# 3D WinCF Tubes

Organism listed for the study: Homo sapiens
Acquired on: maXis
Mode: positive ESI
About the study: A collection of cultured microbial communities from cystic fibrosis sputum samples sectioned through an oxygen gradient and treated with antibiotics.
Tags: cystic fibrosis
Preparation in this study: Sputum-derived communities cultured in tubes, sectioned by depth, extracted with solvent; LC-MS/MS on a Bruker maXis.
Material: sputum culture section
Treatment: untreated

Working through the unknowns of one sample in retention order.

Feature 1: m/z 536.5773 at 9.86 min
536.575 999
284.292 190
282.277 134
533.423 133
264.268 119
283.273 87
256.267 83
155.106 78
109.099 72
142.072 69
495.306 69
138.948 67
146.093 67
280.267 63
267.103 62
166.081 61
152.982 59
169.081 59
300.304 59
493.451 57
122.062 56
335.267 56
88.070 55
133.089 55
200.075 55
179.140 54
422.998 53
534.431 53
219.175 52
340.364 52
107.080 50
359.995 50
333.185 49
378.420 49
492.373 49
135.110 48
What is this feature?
Best ion formula, uncertain: C36H74NO+. This scan alone may not settle the call.

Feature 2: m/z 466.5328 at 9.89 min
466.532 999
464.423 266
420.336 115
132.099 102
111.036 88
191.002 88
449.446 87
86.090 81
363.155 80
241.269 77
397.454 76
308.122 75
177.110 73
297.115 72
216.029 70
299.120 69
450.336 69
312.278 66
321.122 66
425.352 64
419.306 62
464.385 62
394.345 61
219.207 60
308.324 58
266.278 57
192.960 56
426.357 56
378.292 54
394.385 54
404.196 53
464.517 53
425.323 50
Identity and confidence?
Best ion formula, uncertain: C32H68N+. This scan alone may not settle the call.

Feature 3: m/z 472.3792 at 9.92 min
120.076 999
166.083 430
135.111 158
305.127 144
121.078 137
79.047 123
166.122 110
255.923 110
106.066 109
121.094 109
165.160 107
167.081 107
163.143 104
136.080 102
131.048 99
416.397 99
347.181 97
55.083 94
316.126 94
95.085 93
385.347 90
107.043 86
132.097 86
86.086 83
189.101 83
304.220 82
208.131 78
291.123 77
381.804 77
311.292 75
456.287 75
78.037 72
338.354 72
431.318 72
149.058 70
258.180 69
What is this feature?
Best ion formula, uncertain: C30H50NO3+. Some main peaks are unassigned, so the spectrum may be mixed.

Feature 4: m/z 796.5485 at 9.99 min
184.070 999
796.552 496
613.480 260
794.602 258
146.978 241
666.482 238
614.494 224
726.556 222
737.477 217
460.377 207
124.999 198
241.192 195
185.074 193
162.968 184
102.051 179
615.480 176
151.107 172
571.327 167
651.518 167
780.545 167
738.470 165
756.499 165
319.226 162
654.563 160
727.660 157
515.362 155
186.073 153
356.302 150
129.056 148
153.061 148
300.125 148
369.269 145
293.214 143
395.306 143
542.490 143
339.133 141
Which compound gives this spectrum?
Best ion formula, uncertain: C44H79NO9P+.

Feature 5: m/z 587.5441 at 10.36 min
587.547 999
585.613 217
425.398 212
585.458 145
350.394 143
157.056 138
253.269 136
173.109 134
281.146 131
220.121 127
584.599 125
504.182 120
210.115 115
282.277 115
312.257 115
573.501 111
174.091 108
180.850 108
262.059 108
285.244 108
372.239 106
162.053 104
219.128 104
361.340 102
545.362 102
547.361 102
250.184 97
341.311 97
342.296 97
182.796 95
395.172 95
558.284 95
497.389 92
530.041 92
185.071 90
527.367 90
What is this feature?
Best ion formula, uncertain: C36H72N2NaO2+. Another ion of the same compound would help confirm this.

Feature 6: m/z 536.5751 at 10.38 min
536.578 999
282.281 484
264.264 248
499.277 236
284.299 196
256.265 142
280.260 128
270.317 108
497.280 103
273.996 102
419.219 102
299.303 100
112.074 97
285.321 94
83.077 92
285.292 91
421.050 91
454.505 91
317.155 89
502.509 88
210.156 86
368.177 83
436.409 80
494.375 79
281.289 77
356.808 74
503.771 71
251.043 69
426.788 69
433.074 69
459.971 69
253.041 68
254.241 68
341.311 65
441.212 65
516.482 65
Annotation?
Best ion formula, uncertain: C36H74NO+. This scan alone may not settle the call.

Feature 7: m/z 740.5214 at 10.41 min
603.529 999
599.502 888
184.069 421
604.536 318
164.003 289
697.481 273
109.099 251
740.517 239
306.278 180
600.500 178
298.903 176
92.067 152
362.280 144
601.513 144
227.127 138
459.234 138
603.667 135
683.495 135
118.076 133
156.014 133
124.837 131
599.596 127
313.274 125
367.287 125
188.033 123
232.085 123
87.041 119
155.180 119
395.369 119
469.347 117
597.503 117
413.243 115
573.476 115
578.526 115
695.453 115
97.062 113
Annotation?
Best ion formula, uncertain: C41H75NO8P+. Class: Glycerophospholipids.
Fragment ions: m/z 227.127 C12H19O4+ | m/z 306.278 C20H36NO+ | m/z 313.274 C19H37O3+ | m/z 395.369 C29H47+ | m/z 413.243 C22H38O5P+ | m/z 599.502 C39H67O4+ | m/z 600.500 C38H66NO4+ | m/z 683.495 C39H72O7P+ (C2H3NO lost) | m/z 697.481 C39H70O8P+ (C2H5N lost) | m/z 740.517 C41H75NO8P+ (precursor)

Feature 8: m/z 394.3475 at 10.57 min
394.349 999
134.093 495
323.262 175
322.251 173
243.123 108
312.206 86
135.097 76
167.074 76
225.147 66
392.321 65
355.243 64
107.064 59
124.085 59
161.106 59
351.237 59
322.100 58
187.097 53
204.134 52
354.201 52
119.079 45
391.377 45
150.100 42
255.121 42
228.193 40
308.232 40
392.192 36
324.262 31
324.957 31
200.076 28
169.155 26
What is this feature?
Composition C28H44N+; not identified further. This scan alone may not settle the call.

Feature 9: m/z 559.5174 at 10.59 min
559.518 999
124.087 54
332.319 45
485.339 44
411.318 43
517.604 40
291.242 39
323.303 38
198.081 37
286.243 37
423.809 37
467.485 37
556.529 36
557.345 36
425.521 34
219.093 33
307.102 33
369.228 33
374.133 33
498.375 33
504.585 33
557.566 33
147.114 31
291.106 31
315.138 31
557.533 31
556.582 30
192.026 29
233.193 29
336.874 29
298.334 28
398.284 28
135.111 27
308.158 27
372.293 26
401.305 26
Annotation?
Composition C34H68N2NaO2+; not identified further. Another ion of the same compound would help confirm this.

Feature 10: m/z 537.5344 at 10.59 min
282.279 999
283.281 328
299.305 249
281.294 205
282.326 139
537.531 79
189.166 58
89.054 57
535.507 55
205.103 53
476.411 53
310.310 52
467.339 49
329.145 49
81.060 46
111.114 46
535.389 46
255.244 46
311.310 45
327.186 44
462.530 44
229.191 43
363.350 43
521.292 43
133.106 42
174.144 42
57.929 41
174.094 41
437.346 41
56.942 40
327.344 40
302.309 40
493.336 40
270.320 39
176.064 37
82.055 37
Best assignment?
Best ion formula, uncertain: C34H69N2O2+. This scan alone may not settle the call.
Structure candidates for C34H68N2O2 [M+H]+, most likely first: N-[2-(hexadecanoylamino)ethyl]hexadecanamide, CCCCCCCCCCCCCCCC(=O)NCCNC(=O)CCCCCCCCCCCCCCC (24%) | 2-hexyl-N-[2-(2-hexyldecanoylamino)ethyl]decanamide, CCCCCCCCC(CCCCCC)C(=O)NCCNC(=O)C(CCCCCC)CCCCCCCC (3%) | other (73%)
Fragment ions: m/z 229.191 C12H25N2O2+ | m/z 255.244 C15H31N2O+ | m/z 281.294 C18H37N2+ | m/z 282.279 C18H36NO+ | m/z 299.305 C18H39N2O+ | m/z 310.310 C20H40NO+ | m/z 537.531 C34H69N2O2+ (precursor)

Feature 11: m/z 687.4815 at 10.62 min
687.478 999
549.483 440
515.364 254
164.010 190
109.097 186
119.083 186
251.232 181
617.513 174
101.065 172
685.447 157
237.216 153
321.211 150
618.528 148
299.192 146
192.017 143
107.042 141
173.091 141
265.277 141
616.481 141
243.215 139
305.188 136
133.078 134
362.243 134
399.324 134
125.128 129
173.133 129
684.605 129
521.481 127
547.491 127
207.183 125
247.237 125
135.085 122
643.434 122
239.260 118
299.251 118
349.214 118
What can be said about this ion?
Best ion formula, uncertain: C37H69NO8P+. What was isolated is the M+1 isotope of that ion.

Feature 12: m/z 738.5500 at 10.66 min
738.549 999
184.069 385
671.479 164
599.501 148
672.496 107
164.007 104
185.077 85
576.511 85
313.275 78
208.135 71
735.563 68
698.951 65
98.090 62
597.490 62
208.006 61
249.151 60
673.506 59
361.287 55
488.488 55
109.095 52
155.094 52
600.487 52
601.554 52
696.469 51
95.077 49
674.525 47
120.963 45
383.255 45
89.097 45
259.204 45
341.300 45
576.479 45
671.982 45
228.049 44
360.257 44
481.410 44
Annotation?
Best ion formula, uncertain: C40H77NNaO9+. Another ion of the same compound would help confirm this.
Fragment ions: m/z 89.097 C5H13O+ | m/z 185.077 C7H14NaO4+ | m/z 208.006 C3H7NNaO8+ | m/z 576.479 C32H66NO7+ | m/z 597.490 C39H65O4+ | m/z 601.554 C38H74NaO3+ | m/z 672.496 C35H71NNaO9+ (C5H6 lost) | m/z 674.525 C39H73NNaO6+ (CH2O2 + H2O lost) | m/z 738.549 C40H77NNaO9+ (precursor)

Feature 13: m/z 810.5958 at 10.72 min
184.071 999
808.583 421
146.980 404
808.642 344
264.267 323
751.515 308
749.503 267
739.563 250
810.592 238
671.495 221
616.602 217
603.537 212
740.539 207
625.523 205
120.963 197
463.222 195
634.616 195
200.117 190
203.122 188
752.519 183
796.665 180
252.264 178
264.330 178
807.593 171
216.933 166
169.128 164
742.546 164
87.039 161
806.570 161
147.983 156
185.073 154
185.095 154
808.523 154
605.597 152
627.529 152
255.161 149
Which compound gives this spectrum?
Best ion formula, uncertain: C46H85NO8P+.

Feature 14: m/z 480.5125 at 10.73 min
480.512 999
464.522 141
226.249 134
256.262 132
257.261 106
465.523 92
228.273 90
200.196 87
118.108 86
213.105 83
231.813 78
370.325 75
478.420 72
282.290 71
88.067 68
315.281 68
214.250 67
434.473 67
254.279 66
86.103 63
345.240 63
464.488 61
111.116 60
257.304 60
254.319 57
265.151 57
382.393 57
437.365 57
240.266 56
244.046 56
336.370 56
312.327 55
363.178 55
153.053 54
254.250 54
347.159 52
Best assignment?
Best ion formula, uncertain: C32H66NO+.

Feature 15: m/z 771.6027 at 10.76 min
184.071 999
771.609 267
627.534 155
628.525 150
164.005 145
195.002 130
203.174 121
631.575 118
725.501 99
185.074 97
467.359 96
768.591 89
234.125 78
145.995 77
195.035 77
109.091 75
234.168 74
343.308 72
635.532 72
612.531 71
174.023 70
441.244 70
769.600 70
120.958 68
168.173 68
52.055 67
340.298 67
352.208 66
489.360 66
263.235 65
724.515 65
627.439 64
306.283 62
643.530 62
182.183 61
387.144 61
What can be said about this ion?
Best ion formula, uncertain: C43H84N2O7P+.
Fragment ions: m/z 168.173 C11H22N+ | m/z 203.174 C10H23N2O2+ | m/z 234.168 C11H24NO4+ | m/z 263.235 C18H31O+ | m/z 340.298 C24H38N+ | m/z 343.308 C23H39N2+ | m/z 612.531 C40H70NO3+ | m/z 627.439 C35H64O7P+

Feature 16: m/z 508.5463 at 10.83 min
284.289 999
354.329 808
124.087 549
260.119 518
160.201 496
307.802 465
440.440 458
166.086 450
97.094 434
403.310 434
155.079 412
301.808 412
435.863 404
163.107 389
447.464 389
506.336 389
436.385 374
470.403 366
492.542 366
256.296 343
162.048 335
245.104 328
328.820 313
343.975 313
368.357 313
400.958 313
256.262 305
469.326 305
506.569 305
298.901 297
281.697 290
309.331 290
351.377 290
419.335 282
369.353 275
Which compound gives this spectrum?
Best ion formula, uncertain: C34H70NO+. This scan alone may not settle the call.
